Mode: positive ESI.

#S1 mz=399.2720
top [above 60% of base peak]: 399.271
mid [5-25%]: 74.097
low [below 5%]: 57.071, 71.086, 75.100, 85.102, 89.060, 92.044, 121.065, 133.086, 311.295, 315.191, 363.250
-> Small ions: 121.065 C8H9O+, 89.060 C4H9O2+, 85.102 C6H13+, 74.097 C4H12N+, 71.086 C5H11+, 57.071 C4H9+. Possible markers: 89.060 (polyethylene glycol unit). Formula: undetermined. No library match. Retention time: 17.2 min.

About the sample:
Organism or sample type: Theonella swinhoei
Mass spectrometer: Q Exactive
This injection: strain: yellow chemotype
Data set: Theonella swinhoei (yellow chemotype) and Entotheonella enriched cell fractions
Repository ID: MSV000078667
